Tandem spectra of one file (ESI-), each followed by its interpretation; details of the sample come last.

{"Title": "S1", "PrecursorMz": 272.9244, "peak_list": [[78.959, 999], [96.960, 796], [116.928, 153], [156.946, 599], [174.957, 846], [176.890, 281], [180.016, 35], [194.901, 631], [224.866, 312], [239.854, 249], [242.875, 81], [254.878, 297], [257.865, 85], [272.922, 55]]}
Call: Likely inorganic or metal-containing ion. The spectrum may be mixed. RT = 11.8 min Energy setting: 40.

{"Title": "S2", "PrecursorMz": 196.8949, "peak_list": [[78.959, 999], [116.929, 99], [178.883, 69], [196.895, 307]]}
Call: Likely inorganic or metal-containing ion. The spectrum may be mixed. RT = 11.8 min Energy setting: 40.

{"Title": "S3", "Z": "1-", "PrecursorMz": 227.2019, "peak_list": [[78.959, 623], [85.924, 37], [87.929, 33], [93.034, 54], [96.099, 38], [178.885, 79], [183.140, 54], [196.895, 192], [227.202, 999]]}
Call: Tentative composition C14H27O2-. RT = 11.8 min Energy setting: 40.

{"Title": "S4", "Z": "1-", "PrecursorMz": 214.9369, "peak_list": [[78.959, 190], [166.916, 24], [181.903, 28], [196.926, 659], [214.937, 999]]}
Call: Likely inorganic or metal-containing ion. RT = 11.8 min Energy setting: 40.

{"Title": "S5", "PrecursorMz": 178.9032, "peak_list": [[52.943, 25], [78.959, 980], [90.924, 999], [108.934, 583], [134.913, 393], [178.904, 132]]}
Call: Likely inorganic or metal-containing ion. RT = 11.8 min Energy setting: 40.

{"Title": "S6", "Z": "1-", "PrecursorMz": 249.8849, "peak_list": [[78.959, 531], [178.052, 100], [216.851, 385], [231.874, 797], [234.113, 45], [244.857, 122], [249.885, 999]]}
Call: Likely inorganic or metal-containing ion. RT = 11.8 min Energy setting: 40.

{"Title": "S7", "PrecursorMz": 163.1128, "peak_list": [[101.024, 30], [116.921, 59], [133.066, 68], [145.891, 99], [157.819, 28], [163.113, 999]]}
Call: C11H15O-; most likely C11H16O as [M-H]-. No structure assigned. The spectrum may be mixed. RT = 11.8 min Energy setting: 40.

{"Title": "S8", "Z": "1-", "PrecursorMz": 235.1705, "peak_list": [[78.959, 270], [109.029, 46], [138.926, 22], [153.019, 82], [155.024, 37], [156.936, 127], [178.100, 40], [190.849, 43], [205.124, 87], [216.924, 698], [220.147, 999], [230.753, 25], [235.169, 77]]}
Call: Tentatively 2,6-di-tert-butyl-4-methoxyphenol, COc1cc(C(C)(C)C)c(O)c(C(C)(C)C)c1 (C15H24O2, [M-H]-). The spectrum may be mixed. RT = 11.8 min Energy setting: 40.

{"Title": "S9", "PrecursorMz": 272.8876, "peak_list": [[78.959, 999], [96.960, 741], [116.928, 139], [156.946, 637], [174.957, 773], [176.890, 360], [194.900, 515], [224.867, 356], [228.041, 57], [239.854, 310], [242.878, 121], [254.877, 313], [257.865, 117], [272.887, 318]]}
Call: Likely inorganic or metal-containing ion. The spectrum may be mixed. RT = 11.8 min Energy setting: 40.

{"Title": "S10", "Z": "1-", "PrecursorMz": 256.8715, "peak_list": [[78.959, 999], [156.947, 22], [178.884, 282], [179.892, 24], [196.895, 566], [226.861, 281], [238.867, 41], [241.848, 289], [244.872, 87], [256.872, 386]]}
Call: Likely inorganic or metal-containing ion. RT = 11.8 min Energy setting: 40.

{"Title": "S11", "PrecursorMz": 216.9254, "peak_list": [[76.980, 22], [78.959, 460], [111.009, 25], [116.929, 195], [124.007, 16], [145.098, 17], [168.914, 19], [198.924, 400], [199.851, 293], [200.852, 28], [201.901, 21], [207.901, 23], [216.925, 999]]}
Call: Likely inorganic or metal-containing ion. The spectrum may be mixed. RT = 11.8 min Energy setting: 40.

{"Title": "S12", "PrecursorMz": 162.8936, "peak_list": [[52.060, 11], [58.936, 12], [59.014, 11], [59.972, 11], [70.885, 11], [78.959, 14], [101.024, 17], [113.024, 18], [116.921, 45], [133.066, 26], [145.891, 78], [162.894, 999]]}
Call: Likely inorganic or metal-containing ion. The spectrum may be mixed. RT = 11.8 min Energy setting: 40.

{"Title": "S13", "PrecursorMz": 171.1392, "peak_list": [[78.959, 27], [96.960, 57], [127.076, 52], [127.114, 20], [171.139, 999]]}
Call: C10H19O2-; most likely C10H20O2 as [M-H]-. No structure assigned. RT = 11.8 min Energy setting: 40.

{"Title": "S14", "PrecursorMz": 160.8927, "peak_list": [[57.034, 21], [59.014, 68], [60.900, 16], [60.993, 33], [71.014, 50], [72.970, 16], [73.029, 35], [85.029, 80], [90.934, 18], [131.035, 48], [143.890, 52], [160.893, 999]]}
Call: Unknown. RT = 11.8 min Energy setting: 40.

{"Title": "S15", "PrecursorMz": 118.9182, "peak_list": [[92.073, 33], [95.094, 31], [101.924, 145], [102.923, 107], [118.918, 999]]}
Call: Likely inorganic or metal-containing ion. RT = 11.8 min Energy setting: 40.

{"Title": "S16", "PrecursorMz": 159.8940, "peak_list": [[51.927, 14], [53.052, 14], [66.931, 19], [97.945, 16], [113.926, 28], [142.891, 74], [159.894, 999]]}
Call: Likely inorganic or metal-containing ion. RT = 11.8 min Energy setting: 40.

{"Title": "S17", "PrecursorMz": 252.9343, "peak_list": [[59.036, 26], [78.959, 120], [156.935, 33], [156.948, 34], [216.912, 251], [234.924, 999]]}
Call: Likely inorganic or metal-containing ion. RT = 11.8 min Energy setting: 40.

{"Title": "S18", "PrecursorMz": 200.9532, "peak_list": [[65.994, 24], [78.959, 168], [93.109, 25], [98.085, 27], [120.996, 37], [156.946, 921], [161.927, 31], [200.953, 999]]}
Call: Likely inorganic or metal-containing ion. This scan alone may not settle the call. RT = 11.8 min Energy setting: 40.

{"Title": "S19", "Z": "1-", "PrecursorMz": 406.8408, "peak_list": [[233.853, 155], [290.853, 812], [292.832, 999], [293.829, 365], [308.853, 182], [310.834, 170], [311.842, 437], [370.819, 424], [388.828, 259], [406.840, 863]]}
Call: Likely inorganic or metal-containing ion. RT = 11.8 min Energy setting: 40.

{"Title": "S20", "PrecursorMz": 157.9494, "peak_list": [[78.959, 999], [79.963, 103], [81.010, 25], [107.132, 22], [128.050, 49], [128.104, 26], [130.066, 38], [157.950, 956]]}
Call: Likely inorganic or metal-containing ion. The spectrum may be mixed. RT = 11.8 min Energy setting: 40.

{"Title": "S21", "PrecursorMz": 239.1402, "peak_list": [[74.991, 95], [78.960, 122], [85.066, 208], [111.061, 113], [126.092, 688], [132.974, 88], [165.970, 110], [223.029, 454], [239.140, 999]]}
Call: Tentative composition C12H19N2O3-. RT = 11.8 min Energy setting: 40.

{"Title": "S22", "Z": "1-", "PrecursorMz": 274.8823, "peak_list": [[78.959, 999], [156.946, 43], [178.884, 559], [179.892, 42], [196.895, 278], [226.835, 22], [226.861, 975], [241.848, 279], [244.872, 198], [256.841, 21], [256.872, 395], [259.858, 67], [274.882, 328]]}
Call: Likely inorganic or metal-containing ion. RT = 11.8 min Energy setting: 40.

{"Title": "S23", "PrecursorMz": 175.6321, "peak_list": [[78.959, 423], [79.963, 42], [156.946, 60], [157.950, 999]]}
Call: Likely inorganic or metal-containing ion. The spectrum may be mixed. RT = 11.8 min Energy setting: 40.

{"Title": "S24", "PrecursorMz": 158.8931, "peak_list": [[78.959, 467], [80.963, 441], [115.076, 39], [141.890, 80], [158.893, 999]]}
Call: Likely inorganic or metal-containing ion. The spectrum may be mixed. RT = 11.8 min Energy setting: 40.

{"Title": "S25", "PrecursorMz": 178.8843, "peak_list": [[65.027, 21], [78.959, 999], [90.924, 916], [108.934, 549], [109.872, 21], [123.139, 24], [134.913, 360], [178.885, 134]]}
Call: Likely inorganic or metal-containing ion. The spectrum may be mixed. RT = 11.8 min Energy setting: 40.

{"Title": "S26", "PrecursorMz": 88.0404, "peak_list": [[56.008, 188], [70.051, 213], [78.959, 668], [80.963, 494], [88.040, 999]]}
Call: Tentative composition C3H6NO2-. Some main peaks are unassigned, so the spectrum may be mixed. The spectrum may be mixed. RT = 11.9 min Energy setting: 40.

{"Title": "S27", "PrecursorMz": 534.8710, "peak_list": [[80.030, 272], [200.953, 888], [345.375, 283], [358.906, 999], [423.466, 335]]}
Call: Likely inorganic or metal-containing ion. This scan alone may not settle the call. RT = 11.9 min Energy setting: 40.

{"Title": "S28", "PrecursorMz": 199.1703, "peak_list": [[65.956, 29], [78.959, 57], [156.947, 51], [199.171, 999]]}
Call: Tentative composition C12H23O2-. RT = 11.9 min Energy setting: 40.

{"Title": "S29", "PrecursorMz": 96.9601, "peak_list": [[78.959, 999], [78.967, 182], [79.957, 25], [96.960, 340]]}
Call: Likely inorganic or metal-containing ion. The spectrum may be mixed. RT = 11.9 min Energy setting: 40.

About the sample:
Instrument: Thermo Q Exactive HF-X Orbitrap
Sample metadata: method: negative ion data-dependent MS/MS; run type: pooled QC; chromatography: HILIC; SeQuant ZIC- pHILIC (150 x 2.1mm,5um); material: Blood (serum)
Title: Aromatic Microbial Metabolite Hippuric Acid Potentiates Pro-Inflammatory Responses in Macrophages through TLR-MyD88 Signaling and Lipid Remodeling - Non-targeted metabolomics of C57BL/6 mice infected with Escherichia coli
